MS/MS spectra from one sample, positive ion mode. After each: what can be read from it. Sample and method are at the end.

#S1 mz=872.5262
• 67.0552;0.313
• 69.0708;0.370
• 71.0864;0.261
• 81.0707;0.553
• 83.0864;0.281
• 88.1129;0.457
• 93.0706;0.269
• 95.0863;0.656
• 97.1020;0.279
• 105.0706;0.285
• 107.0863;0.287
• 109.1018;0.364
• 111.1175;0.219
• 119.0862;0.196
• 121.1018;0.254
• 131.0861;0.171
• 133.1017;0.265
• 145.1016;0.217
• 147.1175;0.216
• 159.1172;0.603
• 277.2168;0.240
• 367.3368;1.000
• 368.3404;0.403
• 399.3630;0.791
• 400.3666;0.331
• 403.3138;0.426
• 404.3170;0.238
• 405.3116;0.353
By mass alone: 147.1175 C11H15+, 133.1017 C10H13+, 131.0861 C10H11+, 121.1018 C9H13+, 119.0862 C9H11+, 111.1175 C8H15+, 109.1018 C8H13+, 107.0863 C8H11+, 105.0706 C8H9+, 97.1020 C7H13+, 95.0863 C7H11+, 93.0706 C7H9+, 88.1129 C5H14N+, 83.0864 C6H11+, 81.0707 C6H9+, 71.0864 C5H11+, 69.0708 C5H9+, 67.0552 C5H7+. tR 944 s.

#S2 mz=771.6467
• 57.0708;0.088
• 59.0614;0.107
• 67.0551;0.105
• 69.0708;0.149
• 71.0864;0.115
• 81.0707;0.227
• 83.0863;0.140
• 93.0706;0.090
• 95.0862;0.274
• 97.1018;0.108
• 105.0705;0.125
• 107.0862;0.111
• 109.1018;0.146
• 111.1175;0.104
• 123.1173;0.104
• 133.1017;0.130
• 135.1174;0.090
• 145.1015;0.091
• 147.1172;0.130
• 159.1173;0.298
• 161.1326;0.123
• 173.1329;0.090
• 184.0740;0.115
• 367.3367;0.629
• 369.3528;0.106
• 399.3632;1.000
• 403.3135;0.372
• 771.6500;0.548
Tentative composition C47H88NaO6+. tR 947 s.
Annotated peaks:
m/z 57.0708 C4H9+
m/z 67.0551 C5H7+
m/z 69.0708 C5H9+
m/z 71.0864 C5H11+
m/z 81.0707 C6H9+
m/z 83.0863 C6H11+
m/z 93.0706 C7H9+
m/z 95.0862 C7H11+
m/z 97.1018 C7H13+
m/z 105.0705 C8H9+
m/z 107.0862 C8H11+
m/z 109.1018 C8H13+
m/z 111.1175 C8H15+
m/z 123.1173 C9H15+
m/z 133.1017 C10H13+
m/z 135.1174 C10H15+
m/z 145.1015 C11H13+
m/z 147.1172 C11H15+
m/z 159.1173 C12H15+
m/z 161.1326 C12H17+
m/z 173.1329 C13H17+
m/z 771.6500 C47H88NaO6+ (precursor)

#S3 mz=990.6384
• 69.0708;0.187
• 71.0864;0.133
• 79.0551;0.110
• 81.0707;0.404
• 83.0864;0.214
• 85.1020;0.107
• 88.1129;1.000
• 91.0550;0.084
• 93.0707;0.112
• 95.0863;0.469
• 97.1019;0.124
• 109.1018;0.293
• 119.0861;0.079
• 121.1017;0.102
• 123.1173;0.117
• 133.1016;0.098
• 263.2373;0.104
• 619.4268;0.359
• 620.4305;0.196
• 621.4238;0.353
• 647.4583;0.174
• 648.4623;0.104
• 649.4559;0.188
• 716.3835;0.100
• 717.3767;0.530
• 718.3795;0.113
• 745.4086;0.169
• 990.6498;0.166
By mass alone: 133.1016 C10H13+, 123.1173 C9H15+, 121.1017 C9H13+, 119.0861 C9H11+, 109.1018 C8H13+, 97.1019 C7H13+, 95.0863 C7H11+, 93.0707 C7H9+, 91.0550 C7H7+, 88.1129 C5H14N+, 85.1020 C6H13+, 83.0864 C6H11+, 81.0707 C6H9+, 79.0551 C6H7+, 71.0864 C5H11+, 69.0708 C5H9+. tR 943 s.

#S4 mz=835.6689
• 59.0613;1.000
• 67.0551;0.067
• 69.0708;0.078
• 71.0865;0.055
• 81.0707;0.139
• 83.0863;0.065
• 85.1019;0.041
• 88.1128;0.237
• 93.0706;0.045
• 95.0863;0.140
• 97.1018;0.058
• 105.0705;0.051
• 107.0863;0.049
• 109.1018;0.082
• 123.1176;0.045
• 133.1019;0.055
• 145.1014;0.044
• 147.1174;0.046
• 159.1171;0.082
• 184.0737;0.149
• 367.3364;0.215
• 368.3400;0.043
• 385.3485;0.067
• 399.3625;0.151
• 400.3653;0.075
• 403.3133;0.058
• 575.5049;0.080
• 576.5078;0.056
Likely the lipid SM 42:2;O2 (C47H93N2O6P, [M+Na]+). Another ion of the same compound would help confirm this. Estimated probability 0.86. tR 924 s.
Annotated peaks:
m/z 59.0613 C2H7N2+
m/z 67.0551 C5H7+
m/z 69.0708 C5H9+
m/z 71.0865 C5H11+
m/z 81.0707 C6H9+
m/z 83.0863 C6H11+
m/z 85.1019 C6H13+
m/z 88.1128 C5H14N+
m/z 93.0706 C7H9+
m/z 95.0863 C7H11+
m/z 97.1018 C7H13+
m/z 105.0705 C8H9+
m/z 107.0863 C8H11+
m/z 109.1018 C8H13+
m/z 123.1176 C9H15+
m/z 133.1019 C10H13+
m/z 145.1014 C11H13+
m/z 147.1174 C11H15+
m/z 159.1171 C12H15+

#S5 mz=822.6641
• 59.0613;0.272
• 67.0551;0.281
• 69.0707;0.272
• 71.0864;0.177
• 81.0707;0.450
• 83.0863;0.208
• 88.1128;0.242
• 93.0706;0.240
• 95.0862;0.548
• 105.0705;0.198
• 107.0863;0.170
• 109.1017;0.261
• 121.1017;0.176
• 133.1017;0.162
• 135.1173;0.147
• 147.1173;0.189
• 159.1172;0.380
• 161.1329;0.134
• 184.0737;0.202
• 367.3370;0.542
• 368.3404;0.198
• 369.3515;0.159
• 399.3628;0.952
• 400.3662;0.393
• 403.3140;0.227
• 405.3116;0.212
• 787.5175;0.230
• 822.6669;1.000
By mass alone: 135.1173 C10H15+, 133.1017 C10H13+, 121.1017 C9H13+, 109.1017 C8H13+, 107.0863 C8H11+, 105.0705 C8H9+, 95.0862 C7H11+, 93.0706 C7H9+, 88.1128 C5H14N+, 83.0863 C6H11+, 81.0707 C6H9+, 71.0864 C5H11+, 69.0707 C5H9+, 67.0551 C5H7+, 59.0613 C2H7N2+. tR 932 s.

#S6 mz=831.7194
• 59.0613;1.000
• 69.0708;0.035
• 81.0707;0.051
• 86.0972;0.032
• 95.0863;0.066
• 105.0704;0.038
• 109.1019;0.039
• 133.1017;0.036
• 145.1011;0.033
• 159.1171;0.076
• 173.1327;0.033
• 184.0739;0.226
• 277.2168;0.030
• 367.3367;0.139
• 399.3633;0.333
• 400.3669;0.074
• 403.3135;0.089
Tentative composition C51H95N2O6+. Another ion of the same compound would help confirm this. Estimated probability 0.70. tR 928 s.
Annotated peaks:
m/z 59.0613 C2H7N2+
m/z 81.0707 C6H9+
m/z 95.0863 C7H11+
m/z 159.1171 C12H15+
m/z 403.3135 C28H39N2+

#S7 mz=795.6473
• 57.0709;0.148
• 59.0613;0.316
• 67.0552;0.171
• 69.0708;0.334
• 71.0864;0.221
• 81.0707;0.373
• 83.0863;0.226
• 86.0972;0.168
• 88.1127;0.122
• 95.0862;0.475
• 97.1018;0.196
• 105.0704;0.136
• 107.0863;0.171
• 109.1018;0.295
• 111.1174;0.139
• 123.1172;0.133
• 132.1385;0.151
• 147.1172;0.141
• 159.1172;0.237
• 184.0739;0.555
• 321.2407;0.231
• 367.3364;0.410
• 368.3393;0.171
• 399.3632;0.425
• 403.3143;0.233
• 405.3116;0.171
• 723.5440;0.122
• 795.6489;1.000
By mass alone: 132.1385 C7H18NO+, 123.1172 C9H15+, 111.1174 C8H15+, 109.1018 C8H13+, 107.0863 C8H11+, 105.0704 C8H9+, 97.1018 C7H13+, 95.0862 C7H11+, 88.1127 C5H14N+, 86.0972 C5H12N+, 83.0863 C6H11+, 81.0707 C6H9+, 71.0864 C5H11+, 69.0708 C5H9+, 67.0552 C5H7+, 59.0613 C2H7N2+, 57.0709 C4H9+. tR 932 s.

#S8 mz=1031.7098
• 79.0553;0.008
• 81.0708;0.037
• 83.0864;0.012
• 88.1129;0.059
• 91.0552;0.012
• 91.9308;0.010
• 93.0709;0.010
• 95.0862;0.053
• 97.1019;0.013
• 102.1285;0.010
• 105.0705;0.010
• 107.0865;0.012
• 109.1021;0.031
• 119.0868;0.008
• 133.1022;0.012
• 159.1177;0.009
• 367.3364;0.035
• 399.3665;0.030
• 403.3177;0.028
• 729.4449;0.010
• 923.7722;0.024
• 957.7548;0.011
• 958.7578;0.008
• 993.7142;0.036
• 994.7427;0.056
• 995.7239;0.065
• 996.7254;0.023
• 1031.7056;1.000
By mass alone: 159.1177 C12H15+, 133.1022 C10H13+, 119.0868 C9H11+, 109.1021 C8H13+, 107.0865 C8H11+, 105.0705 C8H9+, 102.1285 C6H16N+, 97.1019 C7H13+, 95.0862 C7H11+, 93.0709 C7H9+, 91.0552 C7H7+, 88.1129 C5H14N+, 83.0864 C6H11+, 81.0708 C6H9+, 79.0553 C6H7+. Often a marker: 91.0552 (benzyl or tropylium); isomers are possible. tR 930 s.

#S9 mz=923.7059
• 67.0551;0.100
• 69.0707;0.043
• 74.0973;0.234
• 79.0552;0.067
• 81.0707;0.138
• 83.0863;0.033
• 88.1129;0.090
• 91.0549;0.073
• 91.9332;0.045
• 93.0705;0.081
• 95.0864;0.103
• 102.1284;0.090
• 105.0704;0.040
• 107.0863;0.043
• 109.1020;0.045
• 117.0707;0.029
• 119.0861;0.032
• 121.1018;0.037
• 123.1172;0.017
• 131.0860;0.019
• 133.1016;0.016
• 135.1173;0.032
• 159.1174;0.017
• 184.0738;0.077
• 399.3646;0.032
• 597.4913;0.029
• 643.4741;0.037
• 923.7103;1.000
By mass alone: 159.1174 C12H15+, 135.1173 C10H15+, 133.1016 C10H13+, 131.0860 C10H11+, 123.1172 C9H15+, 121.1018 C9H13+, 119.0861 C9H11+, 117.0707 C9H9+, 109.1020 C8H13+, 107.0863 C8H11+, 105.0704 C8H9+, 102.1284 C6H16N+, 95.0864 C7H11+, 93.0705 C7H9+, 91.0549 C7H7+, 88.1129 C5H14N+, 83.0863 C6H11+, 81.0707 C6H9+, 79.0552 C6H7+, 74.0973 C4H12N+, 69.0707 C5H9+, 67.0551 C5H7+. Often a marker: 91.0549 (benzyl or tropylium); isomers are possible. tR 930 s.

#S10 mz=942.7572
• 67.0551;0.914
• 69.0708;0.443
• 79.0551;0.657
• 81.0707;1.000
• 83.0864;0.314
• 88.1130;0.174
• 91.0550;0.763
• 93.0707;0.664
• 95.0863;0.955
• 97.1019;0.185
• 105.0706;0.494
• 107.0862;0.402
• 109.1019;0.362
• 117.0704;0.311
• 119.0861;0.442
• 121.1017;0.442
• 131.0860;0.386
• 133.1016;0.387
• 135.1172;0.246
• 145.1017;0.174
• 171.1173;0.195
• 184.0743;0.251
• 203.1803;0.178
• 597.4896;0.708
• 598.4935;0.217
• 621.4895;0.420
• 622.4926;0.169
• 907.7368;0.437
Tentative composition C61H100NO6+. Likely class: Glycerolipids. Estimated probability 0.88. tR 929 s.
Annotated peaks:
m/z 67.0551 C5H7+
m/z 69.0708 C5H9+
m/z 79.0551 C6H7+
m/z 81.0707 C6H9+
m/z 83.0864 C6H11+
m/z 91.0550 C7H7+
m/z 93.0707 C7H9+
m/z 95.0863 C7H11+
m/z 97.1019 C7H13+
m/z 105.0706 C8H9+
m/z 107.0862 C8H11+
m/z 109.1019 C8H13+
m/z 117.0704 C9H9+
m/z 119.0861 C9H11+
m/z 121.1017 C9H13+
m/z 131.0860 C10H11+
m/z 133.1016 C10H13+
m/z 135.1172 C10H15+
m/z 145.1017 C11H13+
m/z 171.1173 C13H15+
m/z 203.1803 C15H23+
m/z 597.4896 C39H65O4+
m/z 621.4895 C41H65O4+

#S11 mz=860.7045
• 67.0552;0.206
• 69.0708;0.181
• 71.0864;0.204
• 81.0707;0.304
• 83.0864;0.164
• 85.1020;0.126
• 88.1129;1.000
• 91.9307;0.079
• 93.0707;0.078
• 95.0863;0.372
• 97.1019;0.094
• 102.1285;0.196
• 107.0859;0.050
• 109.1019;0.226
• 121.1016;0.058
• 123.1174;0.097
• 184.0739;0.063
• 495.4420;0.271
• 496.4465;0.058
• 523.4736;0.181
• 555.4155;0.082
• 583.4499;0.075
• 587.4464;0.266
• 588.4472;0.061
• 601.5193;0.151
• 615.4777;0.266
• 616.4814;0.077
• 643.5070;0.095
By mass alone: 123.1174 C9H15+, 121.1016 C9H13+, 109.1019 C8H13+, 102.1285 C6H16N+, 97.1019 C7H13+, 95.0863 C7H11+, 93.0707 C7H9+, 88.1129 C5H14N+, 85.1020 C6H13+, 83.0864 C6H11+, 81.0707 C6H9+, 71.0864 C5H11+, 69.0708 C5H9+, 67.0552 C5H7+. tR 926 s.

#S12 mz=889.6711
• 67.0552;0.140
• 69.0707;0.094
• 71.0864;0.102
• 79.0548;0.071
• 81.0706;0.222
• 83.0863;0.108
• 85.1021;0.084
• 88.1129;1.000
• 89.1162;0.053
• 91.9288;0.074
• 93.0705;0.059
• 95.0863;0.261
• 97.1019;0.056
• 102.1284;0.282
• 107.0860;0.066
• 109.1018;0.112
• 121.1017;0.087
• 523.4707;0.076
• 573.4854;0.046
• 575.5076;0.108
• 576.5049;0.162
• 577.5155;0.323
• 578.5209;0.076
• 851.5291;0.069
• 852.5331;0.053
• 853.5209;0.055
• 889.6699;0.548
Composition C55H94KO6+; not identified further. Another ion of the same compound would help confirm this. Estimated probability 0.93. tR 938 s.
Annotated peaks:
m/z 67.0552 C5H7+
m/z 69.0707 C5H9+
m/z 71.0864 C5H11+
m/z 79.0548 C6H7+
m/z 81.0706 C6H9+
m/z 83.0863 C6H11+
m/z 85.1021 C6H13+
m/z 93.0705 C7H9+
m/z 95.0863 C7H11+
m/z 97.1019 C7H13+
m/z 107.0860 C8H11+
m/z 109.1018 C8H13+
m/z 121.1017 C9H13+
m/z 523.4707 C35H64K+
m/z 573.4854 C39H66K+
m/z 575.5076 C37H67O4+
m/z 577.5155 C39H70K+
m/z 889.6699 C55H94KO6+ (precursor)

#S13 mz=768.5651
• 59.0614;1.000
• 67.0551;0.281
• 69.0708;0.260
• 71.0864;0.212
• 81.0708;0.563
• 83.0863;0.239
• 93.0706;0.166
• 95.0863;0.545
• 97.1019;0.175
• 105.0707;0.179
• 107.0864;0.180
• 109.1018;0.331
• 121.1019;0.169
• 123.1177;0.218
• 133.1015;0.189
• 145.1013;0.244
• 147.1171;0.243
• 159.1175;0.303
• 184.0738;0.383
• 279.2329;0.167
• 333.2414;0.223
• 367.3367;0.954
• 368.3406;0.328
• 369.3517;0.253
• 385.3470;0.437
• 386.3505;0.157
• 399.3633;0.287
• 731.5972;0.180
By mass alone: 159.1175 C12H15+, 123.1177 C9H15+, 121.1019 C9H13+, 109.1018 C8H13+, 107.0864 C8H11+, 105.0707 C8H9+, 97.1019 C7H13+, 95.0863 C7H11+, 93.0706 C7H9+, 83.0863 C6H11+, 81.0708 C6H9+, 71.0864 C5H11+, 69.0708 C5H9+, 67.0551 C5H7+, 59.0614 C2H7N2+. tR 936 s.

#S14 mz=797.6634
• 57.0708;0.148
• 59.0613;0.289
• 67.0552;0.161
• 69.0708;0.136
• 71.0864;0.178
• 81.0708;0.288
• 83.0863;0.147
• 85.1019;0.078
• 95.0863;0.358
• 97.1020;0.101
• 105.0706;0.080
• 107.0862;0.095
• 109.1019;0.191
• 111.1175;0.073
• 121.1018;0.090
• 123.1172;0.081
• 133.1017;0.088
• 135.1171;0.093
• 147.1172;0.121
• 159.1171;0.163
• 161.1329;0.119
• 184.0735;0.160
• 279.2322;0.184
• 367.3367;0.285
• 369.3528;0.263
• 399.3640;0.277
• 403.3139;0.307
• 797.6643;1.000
By mass alone: 133.1017 C10H13+, 123.1172 C9H15+, 121.1018 C9H13+, 111.1175 C8H15+, 109.1019 C8H13+, 107.0862 C8H11+, 105.0706 C8H9+, 97.1020 C7H13+, 95.0863 C7H11+, 85.1019 C6H13+, 83.0863 C6H11+, 81.0708 C6H9+, 71.0864 C5H11+, 69.0708 C5H9+, 67.0552 C5H7+, 59.0613 C2H7N2+, 57.0708 C4H9+. tR 950 s.

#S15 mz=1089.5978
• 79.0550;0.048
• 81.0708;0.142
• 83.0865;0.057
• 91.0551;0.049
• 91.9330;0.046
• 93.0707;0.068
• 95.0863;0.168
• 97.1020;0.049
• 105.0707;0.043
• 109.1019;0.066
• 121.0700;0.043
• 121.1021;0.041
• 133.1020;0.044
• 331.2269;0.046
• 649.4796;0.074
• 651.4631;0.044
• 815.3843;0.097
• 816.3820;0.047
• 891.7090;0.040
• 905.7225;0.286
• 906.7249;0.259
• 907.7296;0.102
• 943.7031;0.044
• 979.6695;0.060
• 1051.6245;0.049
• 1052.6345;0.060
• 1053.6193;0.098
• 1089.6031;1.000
By mass alone: 133.1020 C10H13+, 121.1021 C9H13+, 109.1019 C8H13+, 105.0707 C8H9+, 97.1020 C7H13+, 95.0863 C7H11+, 93.0707 C7H9+, 91.0551 C7H7+, 83.0865 C6H11+, 81.0708 C6H9+, 79.0550 C6H7+. Often a marker: 91.0551 (benzyl or tropylium); isomers are possible. tR 928 s.

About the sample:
Sample origin: Homo sapiens
Instrument: Q-Exactive
Preparation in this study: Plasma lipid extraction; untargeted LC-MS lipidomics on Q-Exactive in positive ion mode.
Material: plasma
Clinical group: normal control
Method: positive mode LC-MS, Q-Exactive
Data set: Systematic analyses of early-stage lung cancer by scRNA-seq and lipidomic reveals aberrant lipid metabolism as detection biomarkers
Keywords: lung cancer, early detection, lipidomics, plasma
